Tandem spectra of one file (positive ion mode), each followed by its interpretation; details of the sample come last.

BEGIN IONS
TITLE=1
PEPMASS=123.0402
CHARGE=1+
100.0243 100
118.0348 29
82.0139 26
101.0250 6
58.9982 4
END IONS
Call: Likely magnesium adduct ion: MgC4H7N2O+. It comes off at 0.2 min.

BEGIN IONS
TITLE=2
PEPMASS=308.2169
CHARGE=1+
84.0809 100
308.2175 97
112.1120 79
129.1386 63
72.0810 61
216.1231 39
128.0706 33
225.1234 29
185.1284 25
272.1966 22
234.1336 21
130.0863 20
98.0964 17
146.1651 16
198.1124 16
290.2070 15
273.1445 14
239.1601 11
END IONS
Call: C13H30N3O5+; most likely C13H29N3O5 as [M+H]+. No structure assigned. This scan alone may not settle the call. It comes off at 0.2 min.
Peak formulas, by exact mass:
  72.0810 = C4H10N+
  84.0809 = C5H10N+
  98.0964 = C6H12N+
  112.1120 = C7H14N+
  128.0706 = C6H10NO2+
  129.1386 = C7H17N2+
  130.0863 = C6H12NO2+
  146.1651 = C7H20N3+
  198.1124 = C10H16NO3+
  216.1231 = C10H18NO4+ (C3H12N2O lost)
  234.1336 = C10H20NO5+ (C3H10N2 lost)
  239.1601 = C9H23N2O5+ (C4H7N lost)
  272.1966 = C13H26N3O3+ (2 H2O lost)
  290.2070 = C13H28N3O4+ (H2O lost)
  308.2175 = C13H30N3O5+ precursor

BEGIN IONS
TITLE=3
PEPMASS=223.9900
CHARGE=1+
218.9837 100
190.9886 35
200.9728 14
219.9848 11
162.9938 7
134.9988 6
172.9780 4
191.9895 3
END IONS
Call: Likely metal adduct ion. It comes off at 0.2 min.

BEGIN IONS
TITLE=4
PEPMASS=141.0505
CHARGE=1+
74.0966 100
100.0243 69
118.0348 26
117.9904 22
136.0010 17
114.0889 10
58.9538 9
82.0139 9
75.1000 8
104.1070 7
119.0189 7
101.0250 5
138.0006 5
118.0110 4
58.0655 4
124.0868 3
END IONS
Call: Likely magnesium adduct ion: MgC4H9N2O2+. This scan alone may not settle the call. It comes off at 0.2 min.

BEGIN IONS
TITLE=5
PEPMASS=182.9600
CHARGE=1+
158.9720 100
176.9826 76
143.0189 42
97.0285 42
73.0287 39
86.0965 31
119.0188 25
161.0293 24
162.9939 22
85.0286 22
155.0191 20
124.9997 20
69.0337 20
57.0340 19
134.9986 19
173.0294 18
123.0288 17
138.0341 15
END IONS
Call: Not annotated. It comes off at 0.2 min.

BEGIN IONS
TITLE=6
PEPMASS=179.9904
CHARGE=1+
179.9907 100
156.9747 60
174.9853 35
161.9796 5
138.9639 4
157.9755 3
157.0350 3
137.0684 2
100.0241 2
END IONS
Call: Likely inorganic or metal-containing ion. It comes off at 0.2 min.

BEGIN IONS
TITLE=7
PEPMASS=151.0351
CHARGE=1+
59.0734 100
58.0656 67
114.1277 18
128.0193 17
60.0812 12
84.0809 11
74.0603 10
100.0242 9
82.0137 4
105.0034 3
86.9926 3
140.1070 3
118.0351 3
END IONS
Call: Likely magnesium adduct ion: MgC5H7N2O2+. This scan alone may not settle the call. It comes off at 0.2 min.

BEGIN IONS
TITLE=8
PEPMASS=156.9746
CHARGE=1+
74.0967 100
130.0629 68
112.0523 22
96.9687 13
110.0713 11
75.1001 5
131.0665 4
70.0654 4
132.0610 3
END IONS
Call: No annotation. It comes off at 0.2 min.

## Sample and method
Source given for the study: C57BL/6N
Mass spectrometer: Q Exactive
Time: post stress
Material: control food
Extract: methanol-water (1:1)
Method: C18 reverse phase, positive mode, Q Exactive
Latitude and longitude as deposited: 42.06 N, 87.67 W
Data set: ONR Primary - Stool
